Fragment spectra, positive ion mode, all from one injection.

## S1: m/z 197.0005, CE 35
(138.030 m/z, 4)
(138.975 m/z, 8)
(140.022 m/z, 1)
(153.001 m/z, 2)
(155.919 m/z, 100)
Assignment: Likely inorganic or metal-containing ion. Retention time: 6313 s.

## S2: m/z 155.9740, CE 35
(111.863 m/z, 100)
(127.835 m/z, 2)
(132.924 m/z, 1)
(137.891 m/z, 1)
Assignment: Likely inorganic or metal-containing ion. The spectrum may be mixed. Retention time: 6318 s.

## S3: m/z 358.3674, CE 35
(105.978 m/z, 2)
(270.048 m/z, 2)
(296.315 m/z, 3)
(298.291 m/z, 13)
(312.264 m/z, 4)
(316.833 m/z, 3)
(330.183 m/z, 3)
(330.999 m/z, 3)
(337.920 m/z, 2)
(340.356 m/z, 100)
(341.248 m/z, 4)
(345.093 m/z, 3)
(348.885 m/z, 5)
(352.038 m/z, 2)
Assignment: Best ion formula, uncertain: C22H48NO2+. Retention time: 6325 s.
Peak formulas, by exact mass: 340.356: C22H46NO+

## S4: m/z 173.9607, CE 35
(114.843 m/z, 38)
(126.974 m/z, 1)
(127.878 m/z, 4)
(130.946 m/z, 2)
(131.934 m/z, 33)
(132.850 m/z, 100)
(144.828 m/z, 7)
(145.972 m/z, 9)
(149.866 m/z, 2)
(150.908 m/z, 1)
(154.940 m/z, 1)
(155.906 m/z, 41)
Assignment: Likely inorganic or metal-containing ion. Retention time: 6327 s.

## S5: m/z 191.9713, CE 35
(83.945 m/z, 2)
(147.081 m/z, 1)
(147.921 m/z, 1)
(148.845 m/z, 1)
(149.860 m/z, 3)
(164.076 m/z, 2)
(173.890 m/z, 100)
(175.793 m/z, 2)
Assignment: Likely inorganic or metal-containing ion. Retention time: 6327 s.

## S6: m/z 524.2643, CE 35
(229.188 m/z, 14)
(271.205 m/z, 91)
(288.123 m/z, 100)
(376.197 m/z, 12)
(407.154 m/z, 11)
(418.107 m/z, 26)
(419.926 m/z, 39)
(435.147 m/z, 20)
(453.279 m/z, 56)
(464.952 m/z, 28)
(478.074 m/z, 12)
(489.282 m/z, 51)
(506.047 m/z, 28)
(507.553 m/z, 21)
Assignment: Best ion formula, uncertain: C30H38NO7+. Some main peaks are unassigned, so the spectrum may be mixed. Retention time: 6328 s.

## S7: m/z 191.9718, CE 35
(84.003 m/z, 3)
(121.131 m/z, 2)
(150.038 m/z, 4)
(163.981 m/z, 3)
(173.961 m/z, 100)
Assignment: Likely inorganic or metal-containing ion. Retention time: 6355 s.

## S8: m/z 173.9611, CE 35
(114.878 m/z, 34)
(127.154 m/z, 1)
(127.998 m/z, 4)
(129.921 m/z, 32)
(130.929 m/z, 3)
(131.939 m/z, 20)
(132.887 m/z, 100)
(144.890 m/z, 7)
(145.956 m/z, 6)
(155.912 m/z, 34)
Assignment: Likely inorganic or metal-containing ion. Retention time: 6356 s.

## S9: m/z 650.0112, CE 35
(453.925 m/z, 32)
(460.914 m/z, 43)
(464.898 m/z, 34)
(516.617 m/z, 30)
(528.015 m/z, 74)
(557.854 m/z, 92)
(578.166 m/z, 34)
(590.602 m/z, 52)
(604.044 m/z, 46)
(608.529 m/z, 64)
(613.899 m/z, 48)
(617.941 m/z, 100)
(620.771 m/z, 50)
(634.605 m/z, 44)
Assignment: Likely inorganic or metal-containing ion. The spectrum may be mixed. Retention time: 6370 s.

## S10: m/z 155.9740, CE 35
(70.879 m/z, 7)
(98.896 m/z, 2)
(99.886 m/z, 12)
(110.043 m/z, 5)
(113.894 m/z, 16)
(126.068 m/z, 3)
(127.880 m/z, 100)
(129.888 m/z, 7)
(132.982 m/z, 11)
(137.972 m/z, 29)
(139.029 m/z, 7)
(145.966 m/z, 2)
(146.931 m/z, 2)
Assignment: Likely inorganic or metal-containing ion. The spectrum may be mixed. Retention time: 6373 s.

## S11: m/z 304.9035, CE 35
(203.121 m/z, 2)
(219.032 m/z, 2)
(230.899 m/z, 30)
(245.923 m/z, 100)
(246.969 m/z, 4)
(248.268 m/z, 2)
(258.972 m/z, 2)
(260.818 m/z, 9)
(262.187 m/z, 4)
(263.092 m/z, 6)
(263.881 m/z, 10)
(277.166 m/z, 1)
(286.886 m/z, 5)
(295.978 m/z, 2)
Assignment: Likely inorganic or metal-containing ion. Retention time: 6385 s.

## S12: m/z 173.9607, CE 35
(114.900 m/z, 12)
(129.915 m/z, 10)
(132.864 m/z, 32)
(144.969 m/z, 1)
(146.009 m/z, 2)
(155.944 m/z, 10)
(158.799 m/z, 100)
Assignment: Likely inorganic or metal-containing ion. The spectrum may be mixed. Retention time: 6391 s.

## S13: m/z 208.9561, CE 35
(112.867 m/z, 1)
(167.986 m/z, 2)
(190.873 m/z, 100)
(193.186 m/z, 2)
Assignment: Likely inorganic or metal-containing ion. Retention time: 6397 s.

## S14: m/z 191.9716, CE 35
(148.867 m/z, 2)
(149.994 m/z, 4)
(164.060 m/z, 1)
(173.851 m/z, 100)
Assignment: Likely inorganic or metal-containing ion. Retention time: 6406 s.

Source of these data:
Listed for the study as a whole: Petroselinum crispum, blank sample
Instrument: LTQ-FT (Thermo Fisher Scientific)
This injection: cultivar: Paramount; tissue: shoot; organism: Petroselinum crispum; treatment: greenhouse grown, 34S labeled
Dataset: LC-MS analysis of parsley
Repository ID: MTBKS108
